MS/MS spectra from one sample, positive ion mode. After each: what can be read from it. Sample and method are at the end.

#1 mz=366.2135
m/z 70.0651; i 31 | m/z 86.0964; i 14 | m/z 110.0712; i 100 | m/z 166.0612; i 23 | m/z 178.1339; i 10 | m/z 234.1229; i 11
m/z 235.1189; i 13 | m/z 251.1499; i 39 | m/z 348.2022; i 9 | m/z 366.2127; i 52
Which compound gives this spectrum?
Tentatively CC(C)CC(N)C(=O)NC(Cc1cnc[nH]1)C(=O)N1CCCC1C(=O)O or a related isomer (C17H27N5O4, [M+H]+). Elutes at 1.5 min.
Candidates for C17H27N5O4 [M+H]+, with the chance of each: CC(C)CC(N)C(=O)NC(Cc1cnc[nH]1)C(=O)N1CCCC1C(=O)O (39%) | CCC(C)C(N)C(=O)NC(Cc1cnc[nH]1)C(=O)N1CCCC1C(=O)O (17%) | something else (44%)
Peak formulas, by exact mass: 70.0651 C4H8N+ | 86.0964 C5H12N+ | 110.0712 C5H8N3+ | 166.0612 C7H8N3O2+ | 178.1339 C10H16N3+ (loss of C7H12N2O4) | 234.1229 C12H16N3O2+ (loss of C5H12N2O2) | 235.1189 C11H15N4O2+ (loss of C6H13NO2) | 251.1499 C12H19N4O2+ (loss of C5H9NO2) | 348.2022 C17H26N5O3+ (loss of H2O) | 366.2127 C17H28N5O4+ (precursor)

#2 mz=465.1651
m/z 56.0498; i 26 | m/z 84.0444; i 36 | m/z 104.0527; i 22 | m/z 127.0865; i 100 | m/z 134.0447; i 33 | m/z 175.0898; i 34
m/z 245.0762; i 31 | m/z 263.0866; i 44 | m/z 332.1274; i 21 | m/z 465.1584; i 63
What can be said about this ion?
Low-mass fragments fit 127.0865 C6H11N2O+, 84.0444 C4H6NO+, 56.0498 C3H6N+. Often a marker: 84.0444 (glutamate or glutamine fragment); isomers are possible. Ranked ion formulas (unconfirmed): C17H29N4O9S+ (score 0.42, explains 98%). Elutes at 1.3 min.

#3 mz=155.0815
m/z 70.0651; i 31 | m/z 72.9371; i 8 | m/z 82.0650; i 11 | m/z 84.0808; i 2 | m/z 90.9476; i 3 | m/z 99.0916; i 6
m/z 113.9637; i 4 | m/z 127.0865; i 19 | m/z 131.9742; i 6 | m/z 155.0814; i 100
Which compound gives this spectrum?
[M+H]+ of C7H10N2O2; probably Cyclo-prolylglycine, O=C1NCC(=O)N2CCCC12 or a near isomer. Elutes at 1.2 min.
Candidates for C7H10N2O2 [M+H]+, with the chance of each: Cyclo-prolylglycine, O=C1NCC(=O)N2CCCC12 (76%) | something else (24%)
Peak formulas, by exact mass: 70.0651 C4H8N+ (loss of C3H3NO2) | 82.0650 C5H8N+ (loss of C2H3NO2) | 84.0808 C5H10N+ (loss of C2HNO2) | 99.0916 C5H11N2+ (loss of C2O2) | 127.0865 C6H11N2O+ (loss of CO) | 155.0814 C7H11N2O2+ (precursor)

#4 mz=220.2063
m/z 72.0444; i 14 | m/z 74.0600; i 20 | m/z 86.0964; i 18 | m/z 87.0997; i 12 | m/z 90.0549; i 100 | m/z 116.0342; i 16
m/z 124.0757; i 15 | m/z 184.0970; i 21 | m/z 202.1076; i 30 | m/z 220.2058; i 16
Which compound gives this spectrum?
Low-mass fragments fit 86.0964 C5H12N+. Often a marker: 86.0964 (leucine or isoleucine immonium); isomers are possible. Elutes at 1.1 min.

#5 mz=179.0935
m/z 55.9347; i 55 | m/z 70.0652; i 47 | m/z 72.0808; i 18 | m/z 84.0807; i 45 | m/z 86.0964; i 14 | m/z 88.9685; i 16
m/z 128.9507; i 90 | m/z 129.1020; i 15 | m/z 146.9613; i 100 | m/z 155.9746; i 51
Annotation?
Ion formula probably C8H11N4O+. This ion alone may not settle the call. Much of the strong signal is not assigned to this ion. Elutes at 1.0 min.

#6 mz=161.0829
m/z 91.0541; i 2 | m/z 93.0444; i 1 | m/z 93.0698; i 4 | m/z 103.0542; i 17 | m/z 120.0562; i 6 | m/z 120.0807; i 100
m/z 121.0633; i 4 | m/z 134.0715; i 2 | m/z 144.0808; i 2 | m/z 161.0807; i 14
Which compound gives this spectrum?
Ion formula probably C8H9N4+. A better scan would help confirm this. Much of the strong signal is not assigned to this ion. Elutes at 1.0 min.

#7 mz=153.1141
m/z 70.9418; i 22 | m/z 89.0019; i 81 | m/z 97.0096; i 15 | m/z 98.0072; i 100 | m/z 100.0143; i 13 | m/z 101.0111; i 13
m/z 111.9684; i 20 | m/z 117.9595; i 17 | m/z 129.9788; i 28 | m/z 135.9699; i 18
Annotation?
Ion formula probably C7H13N4+. This ion alone may not settle the call. Much of the strong signal is not assigned to this ion. Elutes at 1.0 min.

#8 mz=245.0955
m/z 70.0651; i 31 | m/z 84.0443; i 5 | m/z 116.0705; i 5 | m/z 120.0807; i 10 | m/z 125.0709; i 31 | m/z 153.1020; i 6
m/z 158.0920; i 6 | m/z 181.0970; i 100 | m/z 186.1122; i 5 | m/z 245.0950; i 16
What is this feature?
Tentatively Cyclo(L-Pro-OMet), C[S+]([O-])CCC1NC(=O)C2CCCN2C1=O or a related isomer (C10H16N2O3S, [M+H]+). Likely class: Carboxylic acids and derivatives. Elutes at 1.5 min.
Candidates for C10H16N2O3S [M+H]+, with the chance of each: Cyclo(L-Pro-OMet), C[S+]([O-])CCC1NC(=O)C2CCCN2C1=O (63%) | something else (37%)
Peak formulas, by exact mass: 70.0651 C4H8N+ (loss of C6H9NO3S) | 84.0443 C4H6NO+ (loss of C6H11NO2S) | 116.0705 C5H10NO2+ (loss of C5H7NOS) | 120.0807 C8H10N+ (loss of C2H7NO3S) | 125.0709 C6H9N2O+ (loss of C4H8O2S) | 153.1020 C8H13N2O+ (loss of C2H4O2S) | 181.0970 C9H13N2O2+ (loss of CH4OS) | 186.1122 C9H16NO3+ (loss of CHNS) | 245.0950 C10H17N2O3S+ (precursor)

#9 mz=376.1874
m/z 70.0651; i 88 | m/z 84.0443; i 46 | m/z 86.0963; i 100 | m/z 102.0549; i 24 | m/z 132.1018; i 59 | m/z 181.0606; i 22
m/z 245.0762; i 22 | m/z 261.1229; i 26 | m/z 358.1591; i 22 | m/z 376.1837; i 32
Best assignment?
Tentatively Pro-Tyr-Pro, O=C(NC(Cc1ccc(O)cc1)C(=O)N1CCCC1C(=O)O)C1CCCN1 or a related isomer (C19H25N3O5, [M+H]+). Elutes at 1.6 min.
Candidates for C19H25N3O5 [M+H]+, with the chance of each: Pro-Tyr-Pro, O=C(NC(Cc1ccc(O)cc1)C(=O)N1CCCC1C(=O)O)C1CCCN1 (13%) | something else (87%)
Peak formulas, by exact mass: 70.0651 C4H8N+ | 84.0443 C4H6NO+ | 86.0963 C5H12N+ | 102.0549 C4H8NO2+ | 132.1018 C6H14NO2+ | 181.0606 C8H9N2O3+ (loss of C11H17NO2) | 261.1229 C14H17N2O3+ (loss of C5H9NO2) | 376.1837 C19H26N3O5+ (precursor)

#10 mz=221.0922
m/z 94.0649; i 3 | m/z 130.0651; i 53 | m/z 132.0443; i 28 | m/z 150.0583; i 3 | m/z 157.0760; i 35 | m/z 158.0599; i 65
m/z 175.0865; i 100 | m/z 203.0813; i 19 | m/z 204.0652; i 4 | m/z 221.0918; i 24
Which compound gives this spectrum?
[M+H]+ of C11H12N2O3; best candidate, uncertain: Oxindolylalanine, NC(CC1C(=O)Nc2ccccc21)C(=O)O. Likely class: Indoles and derivatives. Elutes at 1.1 min.
Candidates for C11H12N2O3 [M+H]+, with the chance of each: Oxindolylalanine, NC(CC1C(=O)Nc2ccccc21)C(=O)O (64%) | O=C(O)C1CC2c3ccccc3NOC2N1 (4%) | 2-(3-amino-2-oxo-3,4-dihydro-1H-quinolin-4-yl)acetic acid, NC1C(=O)Nc2ccccc2C1CC(=O)O (4%) | O=C(O)C1CC2(O)c3ccccc3NC2N1 (3%) | something else (25%)
Peak formulas, by exact mass: 130.0651 C9H8N+ (loss of C2H5NO3) | 132.0443 C8H6NO+ (loss of C3H7NO2) | 157.0760 C10H9N2+ (loss of CH2O2 + H2O) | 158.0599 C10H8NO+ (loss of CH5NO2) | 175.0865 C10H11N2O+ (loss of CH2O2) | 203.0813 C11H11N2O2+ (loss of H2O) | 204.0652 C11H10NO3+ (loss of NH3) | 221.0918 C11H13N2O3+ (precursor)

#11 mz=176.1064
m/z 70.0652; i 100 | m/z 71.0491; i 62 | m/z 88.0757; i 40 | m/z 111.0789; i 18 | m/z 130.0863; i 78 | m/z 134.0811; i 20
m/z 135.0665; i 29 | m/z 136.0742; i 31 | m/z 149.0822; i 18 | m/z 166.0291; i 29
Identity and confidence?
Ion formula probably C11H14NO+. Elutes at 1.0 min.

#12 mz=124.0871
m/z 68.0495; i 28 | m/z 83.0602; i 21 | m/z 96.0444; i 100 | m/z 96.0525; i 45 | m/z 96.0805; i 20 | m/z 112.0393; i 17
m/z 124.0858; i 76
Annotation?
Likely formula C6H9N3 ([M+H]+, ion C6H10N3+). Elutes at 1.1 min.

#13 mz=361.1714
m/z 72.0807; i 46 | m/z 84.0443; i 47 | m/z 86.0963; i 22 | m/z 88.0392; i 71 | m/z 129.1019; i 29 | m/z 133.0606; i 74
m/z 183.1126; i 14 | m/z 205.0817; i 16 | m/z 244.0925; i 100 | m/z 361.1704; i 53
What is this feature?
[M+H]+ of C14H24N4O7; probably Asp-Gln-Val, CC(C)C(NC(=O)C(CCC(N)=O)NC(=O)C(N)CC(=O)O)C(=O)O or a near isomer. Elutes at 1.2 min.
Candidates for C14H24N4O7 [M+H]+, with the chance of each: Asp-Gln-Val, CC(C)C(NC(=O)C(CCC(N)=O)NC(=O)C(N)CC(=O)O)C(=O)O (70%) | something else (30%)
Peak formulas, by exact mass: 72.0807 C4H10N+ | 84.0443 C4H6NO+ | 86.0963 C5H12N+ | 88.0392 C3H6NO2+ | 129.1019 C6H13N2O+ | 133.0606 C4H9N2O3+ | 183.1126 C9H15N2O2+ (loss of C5H10N2O5) | 205.0817 C7H13N2O5+ (loss of C7H12N2O2) | 244.0925 C9H14N3O5+ (loss of C5H11NO2) | 361.1704 C14H25N4O7+ (precursor)

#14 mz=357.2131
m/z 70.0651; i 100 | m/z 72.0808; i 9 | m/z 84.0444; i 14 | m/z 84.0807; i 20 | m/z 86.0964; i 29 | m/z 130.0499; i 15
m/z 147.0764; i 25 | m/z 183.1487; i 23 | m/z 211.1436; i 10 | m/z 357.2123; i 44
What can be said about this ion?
Tentatively Ile-Pro-Gln, CCC(C)C(N)C(=O)N1CCCC1C(=O)NC(CCC(N)=O)C(=O)O or a related isomer (C16H28N4O5, [M+H]+). Elutes at 1.6 min.
Candidates for C16H28N4O5 [M+H]+, with the chance of each: Leu-Pro-Gln, CC(C)CC(N)C(=O)N1CCCC1C(=O)NC(CCC(N)=O)C(=O)O (24%) | Ile-Pro-Gln, CCC(C)C(N)C(=O)N1CCCC1C(=O)NC(CCC(N)=O)C(=O)O (15%) | something else (61%)
Peak formulas, by exact mass: 70.0651 C4H8N+ | 72.0808 C4H10N+ | 84.0444 C4H6NO+ | 84.0807 C5H10N+ | 86.0964 C5H12N+ | 130.0499 C5H8NO3+ | 147.0764 C5H11N2O3+ | 183.1487 C10H19N2O+ (loss of C6H10N2O4) | 211.1436 C11H19N2O2+ (loss of C5H10N2O3) | 357.2123 C16H29N4O5+ (precursor)

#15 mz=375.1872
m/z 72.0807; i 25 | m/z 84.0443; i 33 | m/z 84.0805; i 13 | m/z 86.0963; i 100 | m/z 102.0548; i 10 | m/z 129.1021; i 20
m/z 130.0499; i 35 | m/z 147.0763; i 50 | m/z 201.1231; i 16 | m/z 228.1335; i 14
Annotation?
Tentatively Leu-Asp-Gln, CC(C)CC(N)C(=O)NC(CC(=O)O)C(=O)NC(CCC(N)=O)C(=O)O or a related isomer (C15H26N4O7, [M+H]+). Elutes at 1.4 min.
Peak formulas, by exact mass: 72.0807 C4H10N+ | 84.0443 C4H6NO+ | 84.0805 C5H10N+ | 86.0963 C5H12N+ | 102.0548 C4H8NO2+ | 129.1021 C6H13N2O+ | 130.0499 C5H8NO3+ | 147.0763 C5H11N2O3+ | 201.1231 C9H17N2O3+ (loss of C6H10N2O4) | 228.1335 C10H18N3O3+ (loss of C5H9NO4)

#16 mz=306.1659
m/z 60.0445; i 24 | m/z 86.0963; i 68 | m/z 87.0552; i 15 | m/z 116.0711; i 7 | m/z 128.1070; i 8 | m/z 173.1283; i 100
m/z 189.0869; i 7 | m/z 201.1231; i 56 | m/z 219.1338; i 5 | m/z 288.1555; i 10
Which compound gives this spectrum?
Likely formula C12H23N3O6 ([M+H]+, ion C12H24N3O6+). Likely class: Polypeptides. Elutes at 1.4 min.
Candidates for C12H23N3O6 [M+H]+, with the chance of each: Ser-Leu-Ser, CC(C)CC(NC(=O)C(N)CO)C(=O)NC(CO)C(=O)O (16%) | Ser-Ile-Ser, CCC(C)C(NC(=O)C(N)CO)C(=O)NC(CO)C(=O)O (4%) | something else (80%)
Peak formulas, by exact mass: 60.0445 C2H6NO+ | 86.0963 C5H12N+ | 87.0552 C3H7N2O+ | 116.0711 C5H10NO2+ (loss of C7H14N2O4) | 128.1070 C7H14NO+ (loss of C5H10N2O5) | 173.1283 C8H17N2O2+ (loss of C4H7NO4) | 189.0869 C7H13N2O4+ (loss of C5H11NO2) | 201.1231 C9H17N2O3+ (loss of C3H7NO3) | 219.1338 C9H19N2O4+ (loss of C3H5NO2) | 288.1555 C12H22N3O5+ (loss of H2O)

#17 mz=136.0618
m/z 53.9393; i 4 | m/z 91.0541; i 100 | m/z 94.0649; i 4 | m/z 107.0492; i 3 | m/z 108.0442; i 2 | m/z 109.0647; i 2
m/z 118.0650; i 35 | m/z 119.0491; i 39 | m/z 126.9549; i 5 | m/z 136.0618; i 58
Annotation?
Ion formula C5H6N5+; adduct and structure open. Much of the strong signal is not assigned to this ion. Elutes at 1.0 min.

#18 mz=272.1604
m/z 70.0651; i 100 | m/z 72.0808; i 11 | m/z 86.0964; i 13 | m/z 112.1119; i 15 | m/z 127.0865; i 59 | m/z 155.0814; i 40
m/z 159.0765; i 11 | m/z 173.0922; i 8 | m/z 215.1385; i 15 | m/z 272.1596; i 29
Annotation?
Tentatively Gly-Pro-Val, CC(C)C(NC(=O)C1CCCN1C(=O)CN)C(=O)O or a related isomer (C12H21N3O4, [M+H]+). Elutes at 1.2 min.
Candidates for C12H21N3O4 [M+H]+, with the chance of each: Gly-Pro-Val, CC(C)C(NC(=O)C1CCCN1C(=O)CN)C(=O)O (66%) | something else (34%)
Peak formulas, by exact mass: 70.0651 C4H8N+ | 72.0808 C4H10N+ | 86.0964 C5H12N+ (loss of C7H10N2O4) | 112.1119 C7H14N+ (loss of C5H8N2O4) | 127.0865 C6H11N2O+ (loss of C6H11NO3) | 155.0814 C7H11N2O2+ (loss of C5H11NO2) | 159.0765 C6H11N2O3+ (loss of C6H11NO) | 173.0922 C7H13N2O3+ (loss of C5H9NO) | 215.1385 C10H19N2O3+ (loss of C2H3NO) | 272.1596 C12H22N3O4+ (precursor)

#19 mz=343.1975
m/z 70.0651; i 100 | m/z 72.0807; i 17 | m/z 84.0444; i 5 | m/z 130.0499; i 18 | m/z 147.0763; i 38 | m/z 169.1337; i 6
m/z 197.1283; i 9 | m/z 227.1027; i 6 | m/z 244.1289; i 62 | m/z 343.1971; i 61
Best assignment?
[M+H]+ of C15H26N4O5; probably Val-Pro-Gln, CC(C)C(N)C(=O)N1CCCC1C(=O)NC(CCC(N)=O)C(=O)O or a near isomer. Likely class: Carboxylic acids and derivatives. Elutes at 1.2 min.
Candidates for C15H26N4O5 [M+H]+, with the chance of each: Val-Pro-Gln, CC(C)C(N)C(=O)N1CCCC1C(=O)NC(CCC(N)=O)C(=O)O (70%) | something else (30%)
Peak formulas, by exact mass: 70.0651 C4H8N+ | 72.0807 C4H10N+ | 84.0444 C4H6NO+ | 130.0499 C5H8NO3+ | 147.0763 C5H11N2O3+ (loss of C10H16N2O2) | 169.1337 C9H17N2O+ (loss of C6H10N2O4) | 197.1283 C10H17N2O2+ (loss of C5H10N2O3) | 227.1027 C10H15N2O4+ (loss of C5H12N2O) | 244.1289 C10H18N3O4+ (loss of C5H9NO) | 343.1971 C15H27N4O5+ (precursor)

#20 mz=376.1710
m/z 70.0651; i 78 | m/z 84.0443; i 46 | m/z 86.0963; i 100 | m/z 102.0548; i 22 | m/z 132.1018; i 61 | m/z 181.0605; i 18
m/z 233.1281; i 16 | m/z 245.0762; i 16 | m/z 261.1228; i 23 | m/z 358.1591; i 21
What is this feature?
Tentatively Glu-Asp-Ile, CCC(C)C(NC(=O)C(CC(=O)O)NC(=O)C(N)CCC(=O)O)C(=O)O or a related isomer (C15H25N3O8, [M+H]+). Likely class: Polypeptides. Elutes at 1.4 min.
Candidates for C15H25N3O8 [M+H]+, with the chance of each: Glu-Asp-Ile, CCC(C)C(NC(=O)C(CC(=O)O)NC(=O)C(N)CCC(=O)O)C(=O)O (26%) | Glu-Asp-Leu, CC(C)CC(NC(=O)C(CC(=O)O)NC(=O)C(N)CCC(=O)O)C(=O)O (5%) | something else (69%)
Peak formulas, by exact mass: 70.0651 C4H8N+ | 84.0443 C4H6NO+ | 86.0963 C5H12N+ | 102.0548 C4H8NO2+ | 132.1018 C6H14NO2+ | 181.0605 C8H9N2O3+ (loss of C7H17NO5) | 233.1281 C13H17N2O2+ (loss of C2H9NO6) | 245.0762 C9H13N2O6+ (loss of C6H13NO2) | 261.1228 C14H17N2O3+ (loss of CH9NO5)

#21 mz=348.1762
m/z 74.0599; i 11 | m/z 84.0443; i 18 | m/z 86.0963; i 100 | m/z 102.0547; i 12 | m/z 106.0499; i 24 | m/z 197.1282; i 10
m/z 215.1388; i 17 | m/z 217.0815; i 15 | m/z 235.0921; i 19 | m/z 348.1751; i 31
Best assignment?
Tentatively Glu-Leu-Ser, CC(C)CC(NC(=O)C(N)CCC(=O)O)C(=O)NC(CO)C(=O)O or a related isomer (C14H25N3O7, [M+H]+). Likely class: Polypeptides. Elutes at 1.3 min.
Candidates for C14H25N3O7 [M+H]+, with the chance of each: Glu-Leu-Ser, CC(C)CC(NC(=O)C(N)CCC(=O)O)C(=O)NC(CO)C(=O)O (4%) | Leu-Glu-Ser, CC(C)CC(N)C(=O)NC(CCC(=O)O)C(=O)NC(CO)C(=O)O (4%) | Ile-Glu-Ser, CCC(C)C(N)C(=O)NC(CCC(=O)O)C(=O)NC(CO)C(=O)O (4%) | something else (88%)
Peak formulas, by exact mass: 74.0599 C3H8NO+ | 84.0443 C4H6NO+ | 86.0963 C5H12N+ | 102.0547 C4H8NO2+ | 106.0499 C3H8NO3+ | 197.1282 C10H17N2O2+ (loss of C4H9NO5) | 215.1388 C10H19N2O3+ (loss of C4H7NO4) | 217.0815 C8H13N2O5+ (loss of C6H13NO2) | 235.0921 C8H15N2O6+ (loss of C6H11NO) | 348.1751 C14H26N3O7+ (precursor)

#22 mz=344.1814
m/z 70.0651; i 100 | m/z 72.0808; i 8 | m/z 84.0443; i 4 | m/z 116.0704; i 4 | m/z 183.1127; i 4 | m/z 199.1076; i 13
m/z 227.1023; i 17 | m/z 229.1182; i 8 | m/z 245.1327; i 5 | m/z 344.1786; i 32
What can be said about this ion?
Tentatively Pro-Glu-Val, CC(C)C(NC(=O)C(CCC(=O)O)NC(=O)C1CCCN1)C(=O)O or a related isomer (C15H25N3O6, [M+H]+). Elutes at 1.2 min.
Candidates for C15H25N3O6 [M+H]+, with the chance of each: Pro-Glu-Val, CC(C)C(NC(=O)C(CCC(=O)O)NC(=O)C1CCCN1)C(=O)O (67%) | something else (33%)
Peak formulas, by exact mass: 70.0651 C4H8N+ | 72.0808 C4H10N+ | 84.0443 C4H6NO+ | 183.1127 C9H15N2O2+ (loss of C6H11NO4) | 199.1076 C9H15N2O3+ (loss of C6H11NO3) | 227.1023 C10H15N2O4+ (loss of C5H11NO2) | 229.1182 C10H17N2O4+ (loss of C5H9NO2) | 344.1786 C15H26N3O6+ (precursor)

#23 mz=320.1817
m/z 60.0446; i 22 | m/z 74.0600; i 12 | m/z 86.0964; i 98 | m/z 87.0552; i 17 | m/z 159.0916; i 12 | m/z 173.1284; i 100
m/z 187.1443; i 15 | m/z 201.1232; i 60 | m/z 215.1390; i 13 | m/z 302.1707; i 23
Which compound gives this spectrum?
Likely formula C13H25N3O6 ([M+H]+, ion C13H26N3O6+). Elutes at 1.2 min.
Candidates for C13H25N3O6 [M+H]+, with the chance of each: Ser-Ile-Thr, CCC(C)C(NC(=O)C(N)CO)C(=O)NC(C(=O)O)C(C)O (30%) | Ser-Leu-Thr, CC(C)CC(NC(=O)C(N)CO)C(=O)NC(C(=O)O)C(C)O (7%) | something else (63%)
Peak formulas, by exact mass: 60.0446 C2H6NO+ | 74.0600 C3H8NO+ | 86.0964 C5H12N+ | 87.0552 C3H7N2O+ | 159.0916 C10H11N2+ (loss of C3H15NO6) | 173.1284 C8H17N2O2+ (loss of C5H9NO4) | 187.1443 C9H19N2O2+ (loss of C4H7NO4) | 201.1232 C9H17N2O3+ (loss of C4H9NO3) | 215.1390 C10H19N2O3+ (loss of C3H7NO3) | 302.1707 C13H24N3O5+ (loss of H2O)

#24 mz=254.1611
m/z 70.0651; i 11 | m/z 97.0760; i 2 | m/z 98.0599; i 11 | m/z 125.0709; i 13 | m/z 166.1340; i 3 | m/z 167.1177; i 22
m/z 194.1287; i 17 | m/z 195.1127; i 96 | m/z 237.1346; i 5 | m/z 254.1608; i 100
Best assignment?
Tentatively Verpacamide A, NC(N)=NCCCC1NC(=O)C2CCCN2C1=O or a related isomer (C11H19N5O2, [M+H]+). Likely class: Carboxylic acids and derivatives. Elutes at 1.1 min.
Candidates for C11H19N5O2 [M+H]+, with the chance of each: Verpacamide A, NC(N)=NCCCC1NC(=O)C2CCCN2C1=O (60%) | something else (40%)
Peak formulas, by exact mass: 70.0651 C4H8N+ (loss of C7H12N4O2) | 98.0599 C5H8NO+ (loss of C6H12N4O) | 125.0709 C6H9N2O+ (loss of C5H11N3O) | 167.1177 C9H15N2O+ (loss of C2H5N3O) | 194.1287 C10H16N3O+ (loss of CH4N2O) | 195.1127 C10H15N2O2+ (loss of CH5N3) | 237.1346 C11H17N4O2+ (loss of NH3) | 254.1608 C11H20N5O2+ (precursor)

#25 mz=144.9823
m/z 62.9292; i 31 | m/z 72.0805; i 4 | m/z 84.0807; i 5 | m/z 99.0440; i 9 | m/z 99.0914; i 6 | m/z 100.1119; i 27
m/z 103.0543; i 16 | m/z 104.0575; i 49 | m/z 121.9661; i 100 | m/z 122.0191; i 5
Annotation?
Likely inorganic or metal-containing ion. A better scan would help confirm this. Elutes at 1.0 min.

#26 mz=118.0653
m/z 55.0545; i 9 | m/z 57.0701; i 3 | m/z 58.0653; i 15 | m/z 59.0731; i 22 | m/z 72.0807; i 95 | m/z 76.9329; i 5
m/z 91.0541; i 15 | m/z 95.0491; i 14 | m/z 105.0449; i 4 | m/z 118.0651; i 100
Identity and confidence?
Ion formula C8H8N+; adduct and structure open. Elutes at 1.3 min.

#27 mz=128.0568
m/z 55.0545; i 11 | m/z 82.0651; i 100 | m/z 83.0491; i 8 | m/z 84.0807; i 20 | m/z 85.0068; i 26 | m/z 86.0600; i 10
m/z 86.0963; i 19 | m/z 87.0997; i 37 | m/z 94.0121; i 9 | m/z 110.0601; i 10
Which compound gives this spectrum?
Low-mass fragments fit 86.0600 C4H8NO+, 83.0491 C5H7O+, 82.0651 C5H8N+, 55.0545 C4H7+. Elutes at 1.1 min.

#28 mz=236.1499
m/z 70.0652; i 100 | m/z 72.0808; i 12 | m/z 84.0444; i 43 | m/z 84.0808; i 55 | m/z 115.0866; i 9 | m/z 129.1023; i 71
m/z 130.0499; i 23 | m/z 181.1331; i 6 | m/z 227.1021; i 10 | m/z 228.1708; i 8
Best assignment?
Ion formula probably C11H18N5O+. This ion alone may not settle the call. Elutes at 1.1 min.
Peak formulas, by exact mass: 70.0652 C4H8N+ (loss of C7H10N4O) | 72.0808 C4H10N+ (loss of C7H8N4O) | 84.0444 C4H6NO+ (loss of C7H12N4) | 84.0808 C5H10N+ (loss of C6H8N4O) | 115.0866 C5H11N2O+ (loss of C6H7N3) | 129.1023 C6H13N2O+ (loss of C5H5N3) | 181.1331 C10H17N2O+ (loss of CHN3)

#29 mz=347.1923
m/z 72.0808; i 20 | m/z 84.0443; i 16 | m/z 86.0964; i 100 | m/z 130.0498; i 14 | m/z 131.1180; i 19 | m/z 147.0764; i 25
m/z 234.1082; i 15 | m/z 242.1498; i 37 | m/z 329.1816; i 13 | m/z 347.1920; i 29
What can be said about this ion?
Tentatively Ile-Gln-Ser, CCC(C)C(N)C(=O)NC(CCC(N)=O)C(=O)NC(CO)C(=O)O or a related isomer (C14H26N4O6, [M+H]+). Elutes at 1.1 min.
Candidates for C14H26N4O6 [M+H]+, with the chance of each: Ile-Gln-Ser, CCC(C)C(N)C(=O)NC(CCC(N)=O)C(=O)NC(CO)C(=O)O (20%) | Leu-Gln-Ser, CC(C)CC(N)C(=O)NC(CCC(N)=O)C(=O)NC(CO)C(=O)O (12%) | something else (68%)
Peak formulas, by exact mass: 72.0808 C4H10N+ | 84.0443 C4H6NO+ | 86.0964 C5H12N+ | 130.0498 C5H8NO3+ | 131.1180 C6H15N2O+ | 147.0764 C5H11N2O3+ | 234.1082 C8H16N3O5+ (loss of C6H11NO) | 242.1498 C11H20N3O3+ (loss of C3H7NO3) | 329.1816 C14H25N4O5+ (loss of H2O) | 347.1920 C14H27N4O6+ (precursor)

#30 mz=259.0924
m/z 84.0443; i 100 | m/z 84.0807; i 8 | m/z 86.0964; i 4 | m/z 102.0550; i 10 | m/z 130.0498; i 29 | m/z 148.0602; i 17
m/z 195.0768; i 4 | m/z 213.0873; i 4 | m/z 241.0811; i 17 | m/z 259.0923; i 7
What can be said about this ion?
Tentatively Glu-glu, NC(CCC(=O)O)C(=O)NC(CCC(=O)O)C(=O)O or a related isomer (C10H16N2O7, [M+H-H2O]+). Likely class: Carboxylic acids and derivatives. Elutes at 1.1 min.
Candidates, with the chance of each: Glu-glu, NC(CCC(=O)O)C(=O)NC(CCC(=O)O)C(=O)O as [M+H-H2O]+ (54%) | PyroGlu-Glu, O=C(O)CCC(NC(=O)C1CCC(=O)N1)C(=O)O as [M+H]+ (17%) | .gamma.-Glutamyl-L-glutamic Acid, NC(CCC(=O)NC(CCC(=O)O)C(=O)O)C(=O)O as [M+H-H2O]+ (8%) | something else (21%)
Peak formulas, by exact mass: 84.0443 C4H6NO+ (loss of C6H9NO5) | 84.0807 C5H10N+ (loss of C5H5NO6) | 86.0964 C5H12N+ (loss of C5H3NO6) | 102.0550 C4H8NO2+ (loss of C6H7NO4) | 130.0498 C5H8NO3+ (loss of C5H7NO3) | 148.0602 C5H10NO4+ (loss of C5H5NO2) | 195.0768 C9H11N2O3+ (loss of CH2O2 + H2O) | 213.0873 C9H13N2O4+ (loss of CH2O2) | 241.0811 C10H13N2O5+ (loss of H2O) | 259.0923 C10H15N2O6+ (precursor)

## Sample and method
Sample origin: Pseudomonas aeruginosa
MS platform: Q Exactive
Preparation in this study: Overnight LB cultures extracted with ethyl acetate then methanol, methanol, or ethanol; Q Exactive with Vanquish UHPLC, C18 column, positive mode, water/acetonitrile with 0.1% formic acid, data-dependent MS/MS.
Run details: material: culture; health: cystic fibrosis clinical isolate; extract: ethanol; medium: Lysogeny Broth (LB); strain: isolate VVP8
Project: P aeruginosa specialized metabolome
